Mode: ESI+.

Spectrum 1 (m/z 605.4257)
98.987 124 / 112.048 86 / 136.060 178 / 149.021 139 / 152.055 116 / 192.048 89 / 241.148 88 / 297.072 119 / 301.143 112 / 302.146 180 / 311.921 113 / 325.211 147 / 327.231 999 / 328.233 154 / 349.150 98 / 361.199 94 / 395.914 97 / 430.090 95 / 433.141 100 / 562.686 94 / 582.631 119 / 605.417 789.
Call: [M+Na]+ of C30H62O10; a weak lead is Polidocanol, CCCCCCCCCCCCOCCOCCOCCOCCOCCOCCOCCOCCOCCO or something close to it. This scan alone may not settle the call. Observed at 581 s.
Structure candidates for C30H62O10 [M+Na]+, most likely first: 37% Polidocanol, CCCCCCCCCCCCOCCOCCOCCOCCOCCOCCOCCOCCOCCO | 63% none of these

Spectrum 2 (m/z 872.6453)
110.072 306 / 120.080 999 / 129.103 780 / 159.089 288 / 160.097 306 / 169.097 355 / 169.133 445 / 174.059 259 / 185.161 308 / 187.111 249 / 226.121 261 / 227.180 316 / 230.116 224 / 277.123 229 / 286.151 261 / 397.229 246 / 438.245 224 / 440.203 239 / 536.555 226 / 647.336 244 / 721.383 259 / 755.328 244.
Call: By mass alone: 129.103 C6H13N2O+, 120.080 C8H10N+. Observed at 507 s.

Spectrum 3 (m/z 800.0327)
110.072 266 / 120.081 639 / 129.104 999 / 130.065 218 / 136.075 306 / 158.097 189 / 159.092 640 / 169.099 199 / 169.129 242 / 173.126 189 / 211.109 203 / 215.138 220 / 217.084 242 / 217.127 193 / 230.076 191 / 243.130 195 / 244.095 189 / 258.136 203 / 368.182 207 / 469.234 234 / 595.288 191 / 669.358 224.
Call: By mass alone: 158.097 C11H12N+, 130.065 C9H8N+, 120.081 C8H10N+. Observed at 508 s.

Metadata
Organism: Homo sapiens
Acquired on: maXis
Method: aqueous extract, maXis
Material: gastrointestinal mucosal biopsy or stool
Title: Human dataset
